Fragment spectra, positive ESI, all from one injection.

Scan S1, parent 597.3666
strong (>30%): 180.1018 [C10H14NO2+] 305.1829 345.1796 [C19H25N2O4+] 430.2699 470.2641 595.3484
medium (5-30%): 431.2713 471.2690 594.3359 597.3602 [precursor]
weak (<5%): 89.0568 126.0909 166.0792 168.0987 178.0860 [C10H12NO2+] 181.1038 242.1498 245.1643 [C15H21N2O+] 272.1534 285.1596 [C17H21N2O2+] 288.1555 293.1912 303.1696 [C17H23N2O3+] 306.1823 346.1858 432.2778
Assignment: Best ion formula, uncertain: C33H49N4O6+. Confidence 0.82. Observed at 257 s.

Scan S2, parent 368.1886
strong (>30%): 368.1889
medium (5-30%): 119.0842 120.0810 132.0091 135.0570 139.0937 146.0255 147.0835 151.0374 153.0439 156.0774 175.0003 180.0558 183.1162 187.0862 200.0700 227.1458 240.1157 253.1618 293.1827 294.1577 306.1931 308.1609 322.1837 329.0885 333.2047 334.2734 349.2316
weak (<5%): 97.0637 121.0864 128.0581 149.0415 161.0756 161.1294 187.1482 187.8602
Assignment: Best ion formula, uncertain: C19H30NO4S+. This scan alone may not settle the call. Observed at 260 s.

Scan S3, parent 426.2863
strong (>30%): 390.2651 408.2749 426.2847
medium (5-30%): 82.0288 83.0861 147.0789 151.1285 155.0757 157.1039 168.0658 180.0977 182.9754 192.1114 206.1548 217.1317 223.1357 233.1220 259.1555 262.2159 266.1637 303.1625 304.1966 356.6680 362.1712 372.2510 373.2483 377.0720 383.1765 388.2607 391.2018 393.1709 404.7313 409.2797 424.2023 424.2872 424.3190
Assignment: Ion formula C23H40NO6+; adduct and structure open. This scan alone may not settle the call. Observed at 259 s.

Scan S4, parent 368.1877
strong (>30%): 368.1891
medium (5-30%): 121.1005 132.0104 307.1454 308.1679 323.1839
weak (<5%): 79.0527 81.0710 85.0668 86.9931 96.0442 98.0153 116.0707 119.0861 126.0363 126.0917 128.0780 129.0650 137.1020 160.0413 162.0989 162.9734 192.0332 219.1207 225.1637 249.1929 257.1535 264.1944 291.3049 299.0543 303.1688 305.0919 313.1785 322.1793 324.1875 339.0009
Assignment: Best ion formula, uncertain: C19H30NO4S+. This scan alone may not settle the call. Observed at 263 s.

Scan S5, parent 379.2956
strong (>30%): 361.2847 [C22H37N2O2+] 379.2946
medium (5-30%): 151.0765 290.2155 344.2579 [C22H34NO2+] 362.2910
weak (<5%): 143.0849 147.0797 161.0946 [C11H13O+] 163.0795 165.0883 175.0764 187.1087 189.1260 218.1161 245.1906 [C17H25O+] 246.1941 273.1815 345.2568 363.2862 377.2878
Assignment: Likely formula C22H38N2O3 ([M+H]+, ion C22H39N2O3+). Confidence 0.78. Observed at 263 s.

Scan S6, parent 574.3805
strong (>30%): 143.1052 [C8H15O2+] 574.3811 [precursor]
medium (5-30%): 144.1098 180.1002 [C10H14NO2+] 557.3471 558.3703 572.3153
weak (<5%): 121.1003 168.1006 [C9H14NO2+] 210.1199 231.1581 [C12H23O4+] 252.1605 275.1799 398.7493 463.2582
Assignment: Best ion formula, uncertain: C26H56NO12+. Confidence 0.82. Observed at 257 s.

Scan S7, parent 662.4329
strong (>30%): 143.1051 [C8H15O2+] 662.4317 [precursor]
medium (5-30%): 133.0838 144.1098 180.1015 [C10H14NO2+] 305.1516 [C21H21O2+] 645.3920 646.4161 660.3585 660.3763
weak (<5%): 89.0516 131.0713 169.1058 177.1133 188.1112 202.0839 212.1627 217.0997 223.0848 232.1532 [C11H22NO4+] 237.1221 243.1419 244.1586 247.1420 291.2011 322.2032 369.1055 374.1848 400.1328 431.2829 635.0724 644.6462 654.3340 659.3513 660.4390 660.8572
Assignment: Best ion formula, uncertain: C30H64NO14+. Confidence 0.84. Observed at 263 s.

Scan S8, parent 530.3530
strong (>30%): 143.1060 [C8H15O2+] 530.3533 [precursor]
medium (5-30%): 133.0860 [C6H13O3+] 177.1101 513.3268 [C24H49O11+] 514.3250
weak (<5%): 89.0594 [C4H9O2+] 168.0994 221.1334 527.2965 528.2902
Assignment: Likely formula C24H48O11 ([M+NH4]+, ion C24H52NO11+). Likely class: Fatty Acyls. This scan alone may not settle the call. Confidence 0.92. Observed at 257 s.
Ranked candidates for C24H48O11 [M+NH4]+: 0.39 CCCCCC(=O)OCCOCCOCCOCCOCCOCCOCCOCCOCCO | 0.06 CCC(C)CC(=O)OCCOCCOCCOCCOCCOCCOCCOCCOCCO (in silico) | 0.55 none of these

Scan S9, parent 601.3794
strong (>30%): 143.1061 [C8H15O2+]
medium (5-30%): 87.0402 89.0606 107.0855 [C8H11+] 117.0921 124.0818 126.0918 133.0857 [C6H13O3+] 134.0944 144.1094 177.1131 180.0993 256.7334 275.1936 283.1116 303.1604 305.1880 [C22H25O+] 326.1540 377.1408 434.3038 443.2088 [C18H35O12+] 477.2874 480.1417 523.2650 545.6395 552.2421 585.2642 598.3475 601.3751 [precursor]
weak (<5%): 180.0273 304.2442 569.3273 584.2596 591.3512 595.3298 599.3543
Assignment: Best ion formula, uncertain: C28H57O13+. Confidence 0.83. Observed at 260 s.

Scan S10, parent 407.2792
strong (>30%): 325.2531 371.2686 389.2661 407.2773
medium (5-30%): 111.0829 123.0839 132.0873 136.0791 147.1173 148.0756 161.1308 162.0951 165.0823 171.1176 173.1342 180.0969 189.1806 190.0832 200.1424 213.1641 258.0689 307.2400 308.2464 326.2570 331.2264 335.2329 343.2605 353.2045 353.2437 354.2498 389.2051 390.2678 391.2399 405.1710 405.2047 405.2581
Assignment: Ion formula C24H39O5+; adduct and structure open. This scan alone may not settle the call. Observed at 256 s.

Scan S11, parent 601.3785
strong (>30%): 143.1059 [C8H15O2+]
medium (5-30%): 89.0585 [C4H9O2+] 126.0911 133.0867 143.0756 144.1104 160.0949 176.1543 177.1118 [C8H17O4+] 180.1016 185.1282 185.7870 207.0922 229.1445 230.1002 283.1425 283.1839 293.0791 315.2502 [C18H35O4+] 322.6781 346.2064 457.2371 473.2604 [C20H41O12+] 531.2323 593.7126 598.3026 599.2986 601.3739 [precursor]
weak (<5%): 79.0554 168.1030 172.1100 265.1588 [C19H21O+] 273.1302 448.2372 453.3369 483.1707
Assignment: Best ion formula, uncertain: C28H57O13+. This scan alone may not settle the call. Confidence 0.87. Observed at 260 s.
Ranked candidates for C28H56O13 [M+H]+: 0.17 CCC(C)(C)C(=O)OCCOCCOCCOCCOCCOCCOCCOCCOCCOCCOCCO | 0.06 CCCCCC(=O)OCCOCCOCCOCCOCCOCCOCCOCCOCCOCCOCCO | 0.77 none of these

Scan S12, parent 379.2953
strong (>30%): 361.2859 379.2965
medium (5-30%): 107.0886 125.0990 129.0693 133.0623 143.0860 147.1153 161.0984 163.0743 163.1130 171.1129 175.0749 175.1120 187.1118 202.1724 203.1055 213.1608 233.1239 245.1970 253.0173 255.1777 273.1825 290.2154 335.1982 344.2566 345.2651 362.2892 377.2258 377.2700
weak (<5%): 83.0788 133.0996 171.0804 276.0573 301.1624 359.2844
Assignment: Best ion formula, uncertain: C22H39N2O3+. Observed at 261 s.

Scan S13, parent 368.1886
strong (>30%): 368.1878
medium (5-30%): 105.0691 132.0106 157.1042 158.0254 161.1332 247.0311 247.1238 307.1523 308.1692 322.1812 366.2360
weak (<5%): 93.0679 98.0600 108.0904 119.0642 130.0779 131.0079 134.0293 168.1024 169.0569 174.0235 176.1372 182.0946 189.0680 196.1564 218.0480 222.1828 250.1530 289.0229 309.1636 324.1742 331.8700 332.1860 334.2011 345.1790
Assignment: Ion formula C19H30NO4S+; adduct and structure open. This scan alone may not settle the call. Observed at 261 s.

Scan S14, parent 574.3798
strong (>30%): 143.1065 [C8H15O2+] 574.3804 [precursor]
medium (5-30%): 133.0849 [C6H13O3+] 144.1101 557.3539 [C26H53O12+] 558.3570
weak (<5%): 89.0601 177.1132 221.1376 [C10H21O5+] 571.3126 572.2908
Assignment: [M+NH4]+ of C26H52O12; best candidate, uncertain: CCCCCC(=O)OCCOCCOCCOCCOCCOCCOCCOCCOCCOCCO. Likely class: Fatty Acyls. Confidence 0.69. Observed at 258 s.
Ranked candidates for C26H52O12 [M+NH4]+: 0.69 CCCCCC(=O)OCCOCCOCCOCCOCCOCCOCCOCCOCCOCCO | 0.04 CCC(C)(C)C(=O)OCCOCCOCCOCCOCCOCCOCCOCCOCCOCCO | 0.27 none of these

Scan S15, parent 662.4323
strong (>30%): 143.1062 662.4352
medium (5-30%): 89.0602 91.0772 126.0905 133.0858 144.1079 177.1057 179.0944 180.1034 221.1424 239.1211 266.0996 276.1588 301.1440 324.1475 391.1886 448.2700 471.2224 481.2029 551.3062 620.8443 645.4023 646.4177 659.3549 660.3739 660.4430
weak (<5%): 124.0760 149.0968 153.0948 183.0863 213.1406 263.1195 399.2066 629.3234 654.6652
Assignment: Mass differences fit NH3 to 645.4023. Small ions: 133.0858 C6H13O3+, 89.0602 C4H9O2+. Observed at 261 s.

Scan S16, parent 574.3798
strong (>30%): 143.1057 [C8H15O2+] 574.3807 [precursor]
medium (5-30%): 89.0591 [C4H9O2+] 131.0727 133.0858 [C6H13O3+] 144.1096 177.1136 283.0548 557.3524 [C26H53O12+] 571.3129
weak (<5%): 166.0897 180.1071 187.1354 232.1024 251.1567 275.1876 293.1489 293.1837 305.1793 312.1337 385.7011 453.2278 500.7329 510.5695 540.2280 550.2482 556.3319 557.2465 558.3596 572.3064
Assignment: [M+NH4]+ of C26H52O12; best candidate, uncertain: CCCCCC(=O)OCCOCCOCCOCCOCCOCCOCCOCCOCCOCCO. Likely class: Fatty Acyls. Confidence 0.66. Observed at 259 s.
Ranked candidates for C26H52O12 [M+NH4]+: 0.66 CCCCCC(=O)OCCOCCOCCOCCOCCOCCOCCOCCOCCOCCO | 0.04 CCC(C)(C)C(=O)OCCOCCOCCOCCOCCOCCOCCOCCOCCOCCO | 0.30 none of these

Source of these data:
Species: Homo sapiens
Mass spectrometer: maXis
Study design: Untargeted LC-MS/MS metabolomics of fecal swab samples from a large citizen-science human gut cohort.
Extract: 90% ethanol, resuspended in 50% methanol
Material: feces
Clinical group: healthy
Project: AmericanGut3K dataset
MassIVE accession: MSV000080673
